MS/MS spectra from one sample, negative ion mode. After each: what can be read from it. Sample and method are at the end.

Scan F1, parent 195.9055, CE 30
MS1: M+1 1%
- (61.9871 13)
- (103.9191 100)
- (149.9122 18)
Reads as inorganic or metal-containing ion. RT = 12.5 min

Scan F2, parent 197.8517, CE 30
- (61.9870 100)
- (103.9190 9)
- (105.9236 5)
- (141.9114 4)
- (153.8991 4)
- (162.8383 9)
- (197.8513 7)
Reads as inorganic or metal-containing ion. RT = 12.5 min

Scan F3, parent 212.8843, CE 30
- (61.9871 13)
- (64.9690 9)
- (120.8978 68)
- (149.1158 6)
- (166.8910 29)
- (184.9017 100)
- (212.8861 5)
Reads as inorganic or metal-containing ion. RT = 12.5 min

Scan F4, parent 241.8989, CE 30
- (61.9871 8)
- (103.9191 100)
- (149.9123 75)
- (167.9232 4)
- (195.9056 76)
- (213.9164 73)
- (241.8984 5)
Reads as inorganic or metal-containing ion. RT = 12.5 min

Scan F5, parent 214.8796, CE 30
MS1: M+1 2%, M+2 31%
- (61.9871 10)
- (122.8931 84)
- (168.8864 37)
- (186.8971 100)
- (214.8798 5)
Reads as inorganic or metal-containing ion. RT = 12.5 min

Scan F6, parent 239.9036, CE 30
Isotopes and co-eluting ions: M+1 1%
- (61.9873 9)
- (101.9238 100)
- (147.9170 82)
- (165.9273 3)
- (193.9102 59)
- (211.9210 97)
Reads as inorganic or metal-containing ion. RT = 12.5 min

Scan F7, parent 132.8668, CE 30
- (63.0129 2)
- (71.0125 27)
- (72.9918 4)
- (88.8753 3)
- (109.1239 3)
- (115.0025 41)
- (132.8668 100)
No confident match or formula. The spectrum may be mixed. RT = 12.5 min

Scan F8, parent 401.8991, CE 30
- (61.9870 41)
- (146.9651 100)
Reads as salt cluster ion (N5O15Na4-). RT = 12.5 min

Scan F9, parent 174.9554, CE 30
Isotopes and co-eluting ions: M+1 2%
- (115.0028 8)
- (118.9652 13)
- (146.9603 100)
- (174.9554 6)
Reads as inorganic or metal-containing ion. RT = 12.5 min

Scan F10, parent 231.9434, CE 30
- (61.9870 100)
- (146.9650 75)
Reads as salt cluster ion (N3O9Na2-). RT = 12.5 min

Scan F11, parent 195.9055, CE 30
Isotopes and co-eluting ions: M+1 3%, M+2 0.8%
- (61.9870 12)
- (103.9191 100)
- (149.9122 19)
Reads as inorganic or metal-containing ion. RT = 12.5 min

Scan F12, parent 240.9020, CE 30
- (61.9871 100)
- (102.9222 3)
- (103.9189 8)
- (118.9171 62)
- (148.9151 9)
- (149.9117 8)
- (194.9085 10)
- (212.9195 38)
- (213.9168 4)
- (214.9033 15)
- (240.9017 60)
Reads as inorganic or metal-containing ion. RT = 12.5 min

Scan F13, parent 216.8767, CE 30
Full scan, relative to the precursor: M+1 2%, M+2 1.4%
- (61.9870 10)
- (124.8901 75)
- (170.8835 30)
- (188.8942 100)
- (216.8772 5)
Reads as inorganic or metal-containing ion. RT = 12.5 min

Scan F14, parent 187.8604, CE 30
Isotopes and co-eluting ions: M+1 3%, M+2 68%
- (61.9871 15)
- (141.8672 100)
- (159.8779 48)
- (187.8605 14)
Reads as inorganic or metal-containing ion. RT = 12.5 min

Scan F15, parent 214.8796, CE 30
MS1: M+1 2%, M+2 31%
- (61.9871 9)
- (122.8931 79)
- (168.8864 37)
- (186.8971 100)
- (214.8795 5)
Reads as inorganic or metal-containing ion. RT = 12.5 min

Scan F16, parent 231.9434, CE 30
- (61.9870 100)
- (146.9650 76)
Reads as inorganic or metal-containing ion. RT = 12.5 min

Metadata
Source: Arabidopsis thaliana
Instrument: Thermo Q Exactive HF hybrid Orbitrap
Method: HILIC amide, negative mode
Material: plant tissue
Project: Arabidopsis Nit1 knockout metabolomics
Accession: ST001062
